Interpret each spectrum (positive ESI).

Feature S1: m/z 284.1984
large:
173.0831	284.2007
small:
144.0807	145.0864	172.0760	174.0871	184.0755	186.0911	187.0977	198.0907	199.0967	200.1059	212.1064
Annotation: Tentatively 3-methyl-2-[(E)-non-2-enyl]-1H-quinolin-4-one, CCCCCCC=CCc1[nH]c2ccccc2c(=O)c1C (C19H25NO, [M+H]+). Likely class: Quinolines and derivatives. Estimated probability 0.62. RT 12.6 min.
Peak assignments: m/z 284.2007 precursor; m/z 212.1064 C14H14NO+ (C5H12 lost); m/z 200.1059 C13H14NO+ (C6H12 lost); m/z 198.0907 C13H12NO+ (C6H14 lost); m/z 186.0911 C12H12NO+ (C7H14 lost); m/z 184.0755 C12H10NO+; m/z 173.0831 C11H11NO+•; m/z 172.0760 C11H10NO+; m/z 144.0807 C10H10N+
Chance of each structure for C19H25NO [M+H]+: 3-methyl-2-[(E)-non-2-enyl]-1H-quinolin-4-one, CCCCCCC=CCc1[nH]c2ccccc2c(=O)c1C: 0.62; 2-methyl-3-[(Z)-non-2-enyl]-1H-quinolin-4-one, CCCCCCC=CCc1c(C)[nH]c2ccccc2c1=O: 0.06; something else: 0.32

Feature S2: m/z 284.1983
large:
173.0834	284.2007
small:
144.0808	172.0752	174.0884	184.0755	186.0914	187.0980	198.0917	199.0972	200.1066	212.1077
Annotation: Tentatively 3-methyl-2-[(E)-non-2-enyl]-1H-quinolin-4-one, CCCCCCC=CCc1[nH]c2ccccc2c(=O)c1C (C19H25NO, [M+H]+). Likely class: Quinolines and derivatives. Estimated probability 0.62. RT 13.0 min.
Peak assignments: m/z 284.2007 precursor; m/z 200.1066 C13H14NO+ (C6H12 lost); m/z 198.0917 C13H12NO+ (C6H14 lost); m/z 186.0914 C12H12NO+ (C7H14 lost); m/z 184.0755 C12H10NO+; m/z 173.0834 C11H11NO+•; m/z 172.0752 C11H10NO+; m/z 144.0808 C10H10N+
Chance of each structure for C19H25NO [M+H]+: 3-methyl-2-[(E)-non-2-enyl]-1H-quinolin-4-one, CCCCCCC=CCc1[nH]c2ccccc2c(=O)c1C: 0.62; 2-methyl-3-[(Z)-non-2-enyl]-1H-quinolin-4-one, CCCCCCC=CCc1c(C)[nH]c2ccccc2c1=O: 0.06; something else: 0.32

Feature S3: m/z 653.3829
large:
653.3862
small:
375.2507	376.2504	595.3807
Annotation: Best ion formula, uncertain: C32H59O13+. What was isolated is the M+2 isotope of that ion. RT 12.8 min.

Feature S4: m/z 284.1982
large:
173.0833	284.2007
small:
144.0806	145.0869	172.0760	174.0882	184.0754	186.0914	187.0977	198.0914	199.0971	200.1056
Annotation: Tentatively 3-methyl-2-[(E)-non-2-enyl]-1H-quinolin-4-one, CCCCCCC=CCc1[nH]c2ccccc2c(=O)c1C (C19H25NO, [M+H]+). Estimated probability 0.62. RT 12.3 min.
Peak assignments: m/z 284.2007 precursor; m/z 198.0914 C13H12NO+ (C6H14 lost); m/z 186.0914 C12H12NO+ (C7H14 lost); m/z 184.0754 C12H10NO+; m/z 173.0833 C11H11NO+•; m/z 172.0760 C11H10NO+; m/z 144.0806 C10H10N+
Chance of each structure for C19H25NO [M+H]+: 3-methyl-2-[(E)-non-2-enyl]-1H-quinolin-4-one, CCCCCCC=CCc1[nH]c2ccccc2c(=O)c1C: 0.62; 2-methyl-3-[(Z)-non-2-enyl]-1H-quinolin-4-one, CCCCCCC=CCc1c(C)[nH]c2ccccc2c1=O: 0.06; something else: 0.32

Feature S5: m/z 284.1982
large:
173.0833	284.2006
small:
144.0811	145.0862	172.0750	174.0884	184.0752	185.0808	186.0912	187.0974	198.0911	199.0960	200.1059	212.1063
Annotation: Tentatively 3-methyl-2-[(E)-non-2-enyl]-1H-quinolin-4-one, CCCCCCC=CCc1[nH]c2ccccc2c(=O)c1C (C19H25NO, [M+H]+). Likely class: Quinolines and derivatives. Estimated probability 0.62. RT 12.8 min.
Peak assignments: m/z 284.2006 precursor; m/z 212.1063 C14H14NO+ (C5H12 lost); m/z 200.1059 C13H14NO+ (C6H12 lost); m/z 198.0911 C13H12NO+ (C6H14 lost); m/z 186.0912 C12H12NO+ (C7H14 lost); m/z 184.0752 C12H10NO+; m/z 173.0833 C11H11NO+•; m/z 172.0750 C11H10NO+; m/z 144.0811 C10H10N+
Chance of each structure for C19H25NO [M+H]+: 3-methyl-2-[(E)-non-2-enyl]-1H-quinolin-4-one, CCCCCCC=CCc1[nH]c2ccccc2c(=O)c1C: 0.62; 2-methyl-3-[(Z)-non-2-enyl]-1H-quinolin-4-one, CCCCCCC=CCc1c(C)[nH]c2ccccc2c1=O: 0.06; something else: 0.32

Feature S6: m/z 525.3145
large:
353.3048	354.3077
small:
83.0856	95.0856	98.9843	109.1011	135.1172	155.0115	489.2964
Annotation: Likely formula C25H49O9P ([M+H]+, ion C25H50O9P+). Likely class: Glycerophospholipids. Estimated probability 0.98. RT 12.7 min.
Peak assignments: m/z 489.2964 C25H46O7P+ (2 H2O lost); m/z 353.3048 C22H41O3+; m/z 135.1172 C10H15+; m/z 109.1011 C8H13+; m/z 98.9843 H4O4P+; m/z 95.0856 C7H11+; m/z 83.0856 C6H11+

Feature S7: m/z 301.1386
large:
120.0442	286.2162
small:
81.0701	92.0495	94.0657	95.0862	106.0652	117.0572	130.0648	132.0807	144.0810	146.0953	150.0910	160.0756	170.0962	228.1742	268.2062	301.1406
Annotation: Best ion formula, uncertain: C16H22NaO4+. This scan alone may not settle the call. Some main peaks are unassigned, so the spectrum may be mixed. RT 13.1 min.

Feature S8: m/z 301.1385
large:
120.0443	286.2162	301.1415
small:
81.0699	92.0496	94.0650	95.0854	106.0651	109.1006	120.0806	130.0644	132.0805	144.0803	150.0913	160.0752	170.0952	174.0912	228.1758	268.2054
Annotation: Best ion formula, uncertain: C16H22NaO4+. This scan alone may not settle the call. Some main peaks are unassigned, so the spectrum may be mixed. RT 13.1 min.

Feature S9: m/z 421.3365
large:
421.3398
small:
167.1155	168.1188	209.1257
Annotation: Best ion formula, uncertain: C23H46N2NaO3+. Estimated probability 0.88. RT 12.3 min.
Peak assignments: m/z 421.3398 precursor; m/z 209.1257 C9H18N2NaO2+; m/z 167.1155 C7H16N2NaO+
Chance of each structure for C23H46N2O3 [M+Na]+: pendecamaine, CCCCCCCCCCCCCCCC(=O)NCCC[N+](C)(C)CC(=O)[O-]: 0.14; CCCCCCCCCCCCCC(O)CC(=O)NCCCCCNC(C)=O (in silico): 0.03; something else: 0.83

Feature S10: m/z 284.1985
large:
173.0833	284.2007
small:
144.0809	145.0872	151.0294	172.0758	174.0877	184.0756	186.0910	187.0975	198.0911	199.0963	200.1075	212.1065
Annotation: Tentatively 3-methyl-2-[(E)-non-2-enyl]-1H-quinolin-4-one, CCCCCCC=CCc1[nH]c2ccccc2c(=O)c1C (C19H25NO, [M+H]+). Likely class: Quinolines and derivatives. Estimated probability 0.62. RT 12.6 min.
Peak assignments: m/z 284.2007 precursor; m/z 212.1065 C14H14NO+ (C5H12 lost); m/z 200.1075 C13H14NO+ (C6H12 lost); m/z 198.0911 C13H12NO+ (C6H14 lost); m/z 186.0910 C12H12NO+ (C7H14 lost); m/z 184.0756 C12H10NO+; m/z 173.0833 C11H11NO+•; m/z 172.0758 C11H10NO+; m/z 144.0809 C10H10N+
Chance of each structure for C19H25NO [M+H]+: 3-methyl-2-[(E)-non-2-enyl]-1H-quinolin-4-one, CCCCCCC=CCc1[nH]c2ccccc2c(=O)c1C: 0.62; 2-methyl-3-[(Z)-non-2-enyl]-1H-quinolin-4-one, CCCCCCC=CCc1c(C)[nH]c2ccccc2c1=O: 0.06; something else: 0.32

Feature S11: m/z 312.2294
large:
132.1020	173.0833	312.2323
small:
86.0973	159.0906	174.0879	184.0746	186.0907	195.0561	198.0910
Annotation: Likely formula C21H29NO ([M+H]+, ion C21H30NO+). Likely class: Quinolines and derivatives. This scan alone may not settle the call. Estimated probability 0.92. RT 12.7 min.
Peak assignments: m/z 312.2323 precursor; m/z 198.0910 C13H12NO+; m/z 186.0907 C12H12NO+; m/z 184.0746 C12H10NO+; m/z 173.0833 C11H11NO+•; m/z 86.0973 C5H12N+
Chance of each structure for C21H29NO [M+H]+: CCCCCCCCC=CCc1[nH]c2ccccc2c(=O)c1C: 0.25; 1-methyl-2-[(E)-undec-2-enyl]quinolin-4-one, CCCCCCCCC=CCc1cc(=O)c2ccccc2n1C: 0.22; something else: 0.53

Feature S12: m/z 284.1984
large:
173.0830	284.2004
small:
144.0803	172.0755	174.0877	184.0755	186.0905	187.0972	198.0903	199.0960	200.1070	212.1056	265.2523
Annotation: Tentatively 3-methyl-2-[(E)-non-2-enyl]-1H-quinolin-4-one, CCCCCCC=CCc1[nH]c2ccccc2c(=O)c1C (C19H25NO, [M+H]+). Likely class: Quinolines and derivatives. Estimated probability 0.62. RT 12.8 min.
Peak assignments: m/z 284.2004 precursor; m/z 200.1070 C13H14NO+ (C6H12 lost); m/z 198.0903 C13H12NO+ (C6H14 lost); m/z 186.0905 C12H12NO+ (C7H14 lost); m/z 184.0755 C12H10NO+; m/z 173.0830 C11H11NO+•; m/z 172.0755 C11H10NO+; m/z 144.0803 C10H10N+
Chance of each structure for C19H25NO [M+H]+: 3-methyl-2-[(E)-non-2-enyl]-1H-quinolin-4-one, CCCCCCC=CCc1[nH]c2ccccc2c(=O)c1C: 0.62; 2-methyl-3-[(Z)-non-2-enyl]-1H-quinolin-4-one, CCCCCCC=CCc1c(C)[nH]c2ccccc2c1=O: 0.06; something else: 0.32

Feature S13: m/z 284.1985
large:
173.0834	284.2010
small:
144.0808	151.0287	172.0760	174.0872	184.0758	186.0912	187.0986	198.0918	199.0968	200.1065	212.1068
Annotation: Tentatively 3-methyl-2-[(E)-non-2-enyl]-1H-quinolin-4-one, CCCCCCC=CCc1[nH]c2ccccc2c(=O)c1C (C19H25NO, [M+H]+). Likely class: Quinolines and derivatives. Estimated probability 0.62. RT 12.5 min.
Peak assignments: m/z 284.2010 precursor; m/z 212.1068 C14H14NO+ (C5H12 lost); m/z 200.1065 C13H14NO+ (C6H12 lost); m/z 198.0918 C13H12NO+ (C6H14 lost); m/z 186.0912 C12H12NO+ (C7H14 lost); m/z 184.0758 C12H10NO+; m/z 173.0834 C11H11NO+•; m/z 172.0760 C11H10NO+; m/z 144.0808 C10H10N+
Chance of each structure for C19H25NO [M+H]+: 3-methyl-2-[(E)-non-2-enyl]-1H-quinolin-4-one, CCCCCCC=CCc1[nH]c2ccccc2c(=O)c1C: 0.62; 2-methyl-3-[(Z)-non-2-enyl]-1H-quinolin-4-one, CCCCCCC=CCc1c(C)[nH]c2ccccc2c1=O: 0.06; something else: 0.32

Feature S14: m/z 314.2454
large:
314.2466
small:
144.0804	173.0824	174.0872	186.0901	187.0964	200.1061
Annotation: Tentatively 3-methyl-2-undecyl-1H-quinolin-4-one, CCCCCCCCCCCc1[nH]c2ccccc2c(=O)c1C or a related isomer (C21H31NO, [M+H]+). Likely class: Quinolines and derivatives. This scan alone may not settle the call. Estimated probability 0.60. RT 13.1 min.
Peak assignments: m/z 314.2466 precursor; m/z 200.1061 C13H14NO+; m/z 186.0901 C12H12NO+; m/z 173.0824 C11H11NO+•; m/z 144.0804 C10H10N+
Chance of each structure for C21H31NO [M+H]+: 3-methyl-2-undecyl-1H-quinolin-4-one, CCCCCCCCCCCc1[nH]c2ccccc2c(=O)c1C: 0.60; something else: 0.40

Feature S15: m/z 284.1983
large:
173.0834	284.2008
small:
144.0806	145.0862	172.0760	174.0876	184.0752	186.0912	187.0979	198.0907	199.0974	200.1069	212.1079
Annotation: Tentatively 3-methyl-2-[(E)-non-2-enyl]-1H-quinolin-4-one, CCCCCCC=CCc1[nH]c2ccccc2c(=O)c1C (C19H25NO, [M+H]+). Likely class: Quinolines and derivatives. Estimated probability 0.62. RT 12.3 min.
Peak assignments: m/z 284.2008 precursor; m/z 200.1069 C13H14NO+ (C6H12 lost); m/z 198.0907 C13H12NO+ (C6H14 lost); m/z 186.0912 C12H12NO+ (C7H14 lost); m/z 184.0752 C12H10NO+; m/z 173.0834 C11H11NO+•; m/z 172.0760 C11H10NO+; m/z 144.0806 C10H10N+
Chance of each structure for C19H25NO [M+H]+: 3-methyl-2-[(E)-non-2-enyl]-1H-quinolin-4-one, CCCCCCC=CCc1[nH]c2ccccc2c(=O)c1C: 0.62; 2-methyl-3-[(Z)-non-2-enyl]-1H-quinolin-4-one, CCCCCCC=CCc1c(C)[nH]c2ccccc2c1=O: 0.06; something else: 0.32

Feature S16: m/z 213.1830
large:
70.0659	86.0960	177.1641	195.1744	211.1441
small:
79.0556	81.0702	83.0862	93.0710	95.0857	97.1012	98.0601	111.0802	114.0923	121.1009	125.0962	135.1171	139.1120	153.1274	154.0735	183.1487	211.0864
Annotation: Neutral losses: H2O to 195.1744, 2 H2O to 177.1641. Low-mass fragments fit 153.1274 C10H17O+, 139.1120 C9H15O+, 125.0962 C8H13O+, 111.0802 C7H11O+, 97.1012 C7H13+. RT 12.4 min.

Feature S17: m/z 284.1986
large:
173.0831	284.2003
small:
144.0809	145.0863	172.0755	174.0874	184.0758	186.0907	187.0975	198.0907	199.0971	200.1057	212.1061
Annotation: Tentatively 3-methyl-2-[(E)-non-2-enyl]-1H-quinolin-4-one, CCCCCCC=CCc1[nH]c2ccccc2c(=O)c1C (C19H25NO, [M+H]+). Likely class: Quinolines and derivatives. Estimated probability 0.62. RT 12.8 min.
Peak assignments: m/z 284.2003 precursor; m/z 200.1057 C13H14NO+ (C6H12 lost); m/z 198.0907 C13H12NO+ (C6H14 lost); m/z 186.0907 C12H12NO+ (C7H14 lost); m/z 184.0758 C12H10NO+; m/z 173.0831 C11H11NO+•; m/z 144.0809 C10H10N+
Chance of each structure for C19H25NO [M+H]+: 3-methyl-2-[(E)-non-2-enyl]-1H-quinolin-4-one, CCCCCCC=CCc1[nH]c2ccccc2c(=O)c1C: 0.62; 2-methyl-3-[(Z)-non-2-enyl]-1H-quinolin-4-one, CCCCCCC=CCc1c(C)[nH]c2ccccc2c1=O: 0.06; something else: 0.32

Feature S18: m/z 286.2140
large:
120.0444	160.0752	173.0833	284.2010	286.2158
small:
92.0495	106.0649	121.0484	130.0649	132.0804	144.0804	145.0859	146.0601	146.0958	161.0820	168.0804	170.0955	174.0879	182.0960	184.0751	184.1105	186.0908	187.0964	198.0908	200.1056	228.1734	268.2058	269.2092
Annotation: Composition C19H28NO+; not identified further. Estimated probability 1.00. RT 13.1 min.
Peak assignments: m/z 286.2158 precursor; m/z 268.2058 C19H26N+ (H2O lost); m/z 228.1734 C16H22N+ (C3H6O lost); m/z 186.0908 C12H12NO+; m/z 173.0833 C11H11NO+•; m/z 170.0955 C12H12N+; m/z 160.0752 C10H10NO+; m/z 146.0958 C10H12N+; m/z 146.0601 C9H8NO+; m/z 144.0804 C10H10N+; m/z 132.0804 C9H10N+; m/z 130.0649 C9H8N+; m/z 120.0444 C7H6NO+; m/z 106.0649 C7H8N+; m/z 92.0495 C6H6N+

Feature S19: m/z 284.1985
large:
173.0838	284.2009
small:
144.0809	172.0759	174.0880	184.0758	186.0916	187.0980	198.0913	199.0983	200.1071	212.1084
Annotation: Tentatively 3-methyl-2-[(E)-non-2-enyl]-1H-quinolin-4-one, CCCCCCC=CCc1[nH]c2ccccc2c(=O)c1C (C19H25NO, [M+H]+). Likely class: Quinolines and derivatives. Estimated probability 0.62. RT 13.0 min.
Peak assignments: m/z 284.2009 precursor; m/z 200.1071 C13H14NO+ (C6H12 lost); m/z 198.0913 C13H12NO+ (C6H14 lost); m/z 186.0916 C12H12NO+ (C7H14 lost); m/z 184.0758 C12H10NO+; m/z 173.0838 C11H11NO+•; m/z 172.0759 C11H10NO+; m/z 144.0809 C10H10N+
Chance of each structure for C19H25NO [M+H]+: 3-methyl-2-[(E)-non-2-enyl]-1H-quinolin-4-one, CCCCCCC=CCc1[nH]c2ccccc2c(=O)c1C: 0.62; 2-methyl-3-[(Z)-non-2-enyl]-1H-quinolin-4-one, CCCCCCC=CCc1c(C)[nH]c2ccccc2c1=O: 0.06; something else: 0.32

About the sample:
Organism or sample type: Burkholderia
MS platform: impact
Preparation in this study: Cultures grown in LB for 24 or 48 h, extracted with ethyl acetate or solid-phase extraction, resuspended in solvent; LC-MS/MS on a Bruker impact QTOF.
Sample metadata: medium: LB; time: 48 h; extract: ethyl acetate
Dataset: Burkholderia trimethoprim LB
